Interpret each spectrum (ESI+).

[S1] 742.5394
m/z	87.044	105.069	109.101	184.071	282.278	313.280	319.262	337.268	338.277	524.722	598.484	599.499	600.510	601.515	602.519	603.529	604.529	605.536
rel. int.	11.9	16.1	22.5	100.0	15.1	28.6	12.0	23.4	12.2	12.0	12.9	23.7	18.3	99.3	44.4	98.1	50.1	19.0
assignment	C4H7O2+	C8H9+	C8H13+	-	C18H36NO+	-	C21H35O2+	-	-	-	C38H64NO4+	C39H67O4+	C35H71NO4P+	C39H69O4+	-	-	C38H70NO4+	-
Annotation: Best ion formula, uncertain: C41H77NO8P+. Likely class: Glycerophospholipids. (p = 0.78). Retention time: 798 s.

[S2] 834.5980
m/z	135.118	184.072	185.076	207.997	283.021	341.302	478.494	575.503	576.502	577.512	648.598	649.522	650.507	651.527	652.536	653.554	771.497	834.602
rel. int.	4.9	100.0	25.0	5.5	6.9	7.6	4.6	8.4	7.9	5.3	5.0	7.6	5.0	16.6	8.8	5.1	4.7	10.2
assignment	-	C5H15NO4P+	-	-	-	C21H41O3+	C32H64NO+	C37H67O4+	-	-	-	C43H69O4+	-	-	C39H75NO4P+	-	-	C48H85NO8P+ precursor
Annotation: Ion C48H85NO8P+, likely [M+H]+ of C48H84NO8P; structure open. Likely class: Glycerophospholipids. (p = 0.97). Retention time: 802 s.

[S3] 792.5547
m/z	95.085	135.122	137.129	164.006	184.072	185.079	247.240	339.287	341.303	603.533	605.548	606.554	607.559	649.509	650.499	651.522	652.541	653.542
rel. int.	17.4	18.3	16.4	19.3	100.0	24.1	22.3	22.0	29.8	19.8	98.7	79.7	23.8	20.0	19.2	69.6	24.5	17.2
assignment	C7H11+	-	-	-	C5H15NO4P+	C9H13O4+	C18H31+	C21H39O3+	C21H41O3+	C39H71O4+	C39H73O4+	-	-	-	-	-	C39H75NO4P+	-
Annotation: Likely the lipid PE 40:6 (C45H78NO8P, [M+H]+). (p = 0.74). Retention time: 819 s.

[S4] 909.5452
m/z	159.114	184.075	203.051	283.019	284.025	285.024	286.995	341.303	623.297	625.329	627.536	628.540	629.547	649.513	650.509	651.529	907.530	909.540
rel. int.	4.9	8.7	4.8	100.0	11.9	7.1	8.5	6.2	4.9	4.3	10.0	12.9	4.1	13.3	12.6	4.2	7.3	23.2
assignment	-	-	C6H12NaO6+	-	-	-	-	C21H41O3+	-	-	C41H71O4+	-	-	-	-	-	-	C47H83NaO13P+ precursor
Annotation: Likely the lipid PI 38:4 (C47H83O13P, [M+Na]+). (p = 0.74). Retention time: 978 s.

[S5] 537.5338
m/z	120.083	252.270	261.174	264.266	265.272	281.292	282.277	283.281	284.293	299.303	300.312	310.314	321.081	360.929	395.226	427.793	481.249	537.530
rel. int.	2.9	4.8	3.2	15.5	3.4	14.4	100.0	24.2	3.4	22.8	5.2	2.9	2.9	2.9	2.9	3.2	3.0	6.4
assignment	-	C17H34N+	-	C18H34N+	-	C18H37N2+	C18H36NO+	-	-	C18H39N2O+	-	-	-	-	-	-	-	C34H69N2O2+ precursor
Annotation: Best ion formula, uncertain: C34H69N2O2+. (p = 0.63). Retention time: 838 s.
Ranked candidates for C34H68N2O2 [M+H]+: N-[2-(hexadecanoylamino)ethyl]hexadecanamide, CCCCCCCCCCCCCCCC(=O)NCCNC(=O)CCCCCCCCCCCCCCC: 33%; N-(2-aminoethyl)-N-hexadecanoylhexadecanamide, CCCCCCCCCCCCCCCC(=O)N(CCN)C(=O)CCCCCCCCCCCCCCC: 4%; other: 63%

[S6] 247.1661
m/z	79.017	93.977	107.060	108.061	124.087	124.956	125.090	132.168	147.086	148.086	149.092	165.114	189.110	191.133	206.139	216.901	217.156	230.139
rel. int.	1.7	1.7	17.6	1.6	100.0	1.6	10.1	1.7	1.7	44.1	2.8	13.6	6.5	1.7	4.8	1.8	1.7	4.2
assignment	-	-	C6H7N2+	-	C6H10N3+	-	-	-	-	C8H10N3+ (C4H9N3 lost)	-	C8H13N4+ (C4H6N2 lost)	-	-	C10H16N5+ (C2H3N lost)	-	-	C12H16N5+ (NH3 lost)
Annotation: Best ion formula, uncertain: C12H19N6+. (p = 0.74). Retention time: 978 s.

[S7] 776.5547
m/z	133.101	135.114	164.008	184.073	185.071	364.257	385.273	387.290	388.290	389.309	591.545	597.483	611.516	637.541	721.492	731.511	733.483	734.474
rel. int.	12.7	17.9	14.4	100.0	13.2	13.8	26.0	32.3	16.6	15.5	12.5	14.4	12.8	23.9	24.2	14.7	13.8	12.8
assignment	C10H13+	-	-	C5H15NO4P+	-	-	-	C25H39O3+	-	-	-	-	-	-	-	-	-	-
Annotation: Best ion formula, uncertain: C45H79NO7P+. (p = 0.56). Retention time: 811 s.

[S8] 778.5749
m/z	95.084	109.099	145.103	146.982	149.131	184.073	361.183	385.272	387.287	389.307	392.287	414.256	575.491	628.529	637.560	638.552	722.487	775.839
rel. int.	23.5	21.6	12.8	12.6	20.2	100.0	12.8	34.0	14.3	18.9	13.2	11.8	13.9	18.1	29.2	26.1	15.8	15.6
assignment	-	-	-	-	C11H17+	C5H15NO4P+	-	-	C25H39O3+	-	-	-	-	C40H70NO4+	-	-	-	-
Annotation: Ion formula C45H81NO7P+; adduct and structure open. Likely class: Glycerophospholipids. A better scan would help confirm this. (p = 0.96). Retention time: 826 s.

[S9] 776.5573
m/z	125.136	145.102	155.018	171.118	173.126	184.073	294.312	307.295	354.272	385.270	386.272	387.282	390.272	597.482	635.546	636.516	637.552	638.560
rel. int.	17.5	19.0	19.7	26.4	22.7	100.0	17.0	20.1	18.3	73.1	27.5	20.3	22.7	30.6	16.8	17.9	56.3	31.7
assignment	-	C11H13+	-	-	-	C5H15NO4P+	C20H40N+	-	-	-	-	-	-	-	-	-	C43H73O3+	-
Annotation: Best ion formula, uncertain: C45H79NO7P+. Likely class: Glycerophospholipids. (p = 0.74). Retention time: 818 s.

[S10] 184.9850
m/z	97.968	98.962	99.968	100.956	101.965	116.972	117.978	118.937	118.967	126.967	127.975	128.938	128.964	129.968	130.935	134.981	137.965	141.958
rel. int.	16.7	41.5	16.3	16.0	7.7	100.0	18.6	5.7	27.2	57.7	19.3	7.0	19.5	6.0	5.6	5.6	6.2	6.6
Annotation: Likely inorganic or metal-containing ion. (p = 0.80). Retention time: 982 s.

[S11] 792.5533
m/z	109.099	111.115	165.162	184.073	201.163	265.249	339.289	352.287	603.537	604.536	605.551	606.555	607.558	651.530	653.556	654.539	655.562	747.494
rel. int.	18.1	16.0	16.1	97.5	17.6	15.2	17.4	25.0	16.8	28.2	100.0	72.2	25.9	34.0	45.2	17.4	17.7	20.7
assignment	-	-	C12H21+	C5H15NO4P+	C15H21+	-	C21H39O3+	-	-	-	-	-	-	-	-	-	C43H75O4+	C43H72O8P+ (C2H7N lost)
Annotation: Best ion formula, uncertain: C45H79NO8P+. Likely class: Glycerophospholipids. (p = 0.74). Retention time: 823 s.

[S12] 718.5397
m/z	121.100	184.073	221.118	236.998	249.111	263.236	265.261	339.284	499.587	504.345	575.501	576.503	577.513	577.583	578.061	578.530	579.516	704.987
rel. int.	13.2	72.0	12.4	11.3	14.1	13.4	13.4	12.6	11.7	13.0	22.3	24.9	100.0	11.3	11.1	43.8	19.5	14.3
assignment	C9H13+	C5H15NO4P+	C13H17O3+	-	C14H17O4+	C18H31O+	-	-	-	C26H51NO6P+	C37H67O4+	-	-	-	-	C33H73NO4P+	-	-
Annotation: Best ion formula, uncertain: C39H77NO8P+. Likely class: Glycerophospholipids. (p = 0.84). Retention time: 816 s.

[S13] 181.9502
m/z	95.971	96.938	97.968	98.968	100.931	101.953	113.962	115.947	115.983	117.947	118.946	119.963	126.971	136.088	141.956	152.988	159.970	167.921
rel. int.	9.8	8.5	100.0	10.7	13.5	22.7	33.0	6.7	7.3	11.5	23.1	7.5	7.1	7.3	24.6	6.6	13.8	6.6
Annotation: Likely inorganic or metal-containing ion. (p = 0.80). Retention time: 1012 s.

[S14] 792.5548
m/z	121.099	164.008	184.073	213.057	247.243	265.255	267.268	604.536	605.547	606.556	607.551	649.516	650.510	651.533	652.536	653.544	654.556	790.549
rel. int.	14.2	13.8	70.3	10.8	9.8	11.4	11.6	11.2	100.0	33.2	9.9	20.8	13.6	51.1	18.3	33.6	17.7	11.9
assignment	-	-	C5H15NO4P+	-	C18H31+	-	C18H35O+	-	C39H73O4+	-	-	-	-	C43H71O4+	-	-	-	-
Annotation: Best ion formula, uncertain: C45H79NO8P+. Likely class: Glycerophospholipids. (p = 0.74). Retention time: 815 s.

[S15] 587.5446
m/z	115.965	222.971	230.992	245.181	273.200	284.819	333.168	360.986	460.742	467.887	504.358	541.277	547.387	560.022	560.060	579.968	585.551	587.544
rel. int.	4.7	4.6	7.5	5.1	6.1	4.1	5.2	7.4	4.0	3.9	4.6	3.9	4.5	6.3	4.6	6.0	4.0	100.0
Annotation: Best ion formula, uncertain: C36H72N2NaO2+. Another ion of the same compound would help confirm this. Retention time: 862 s.

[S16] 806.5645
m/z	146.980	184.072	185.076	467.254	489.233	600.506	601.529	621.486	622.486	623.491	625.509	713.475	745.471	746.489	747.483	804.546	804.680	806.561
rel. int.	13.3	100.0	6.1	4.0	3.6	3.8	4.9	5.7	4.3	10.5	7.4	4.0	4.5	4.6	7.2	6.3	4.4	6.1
assignment	-	C5H15NO4P+	-	C25H40O6P+	-	-	-	-	-	-	-	-	-	-	-	-	-	C46H81NO8P+ precursor
Annotation: Ion C46H81NO8P+, likely [M+H]+ of C46H80NO8P; structure open. Likely class: Glycerophospholipids. (p = 0.89). Retention time: 797 s.

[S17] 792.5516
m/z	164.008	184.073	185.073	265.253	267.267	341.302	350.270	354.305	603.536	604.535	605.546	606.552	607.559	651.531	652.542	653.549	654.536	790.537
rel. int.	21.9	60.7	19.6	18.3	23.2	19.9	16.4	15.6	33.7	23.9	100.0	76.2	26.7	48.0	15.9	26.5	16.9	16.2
assignment	-	C5H15NO4P+	-	C18H33O+	C18H35O+	C21H41O3+	C21H36NO3+	-	-	-	C39H73O4+	-	-	-	C39H75NO4P+	C43H73O4+	-	-
Annotation: Best ion formula, uncertain: C45H79NO8P+. Likely class: Glycerophospholipids. (p = 0.78). Retention time: 826 s.

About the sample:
Species: Homo sapiens
MS platform: maXis
Material: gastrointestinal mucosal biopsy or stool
Method: aqueous extract, maXis
Dataset: Human dataset
Repository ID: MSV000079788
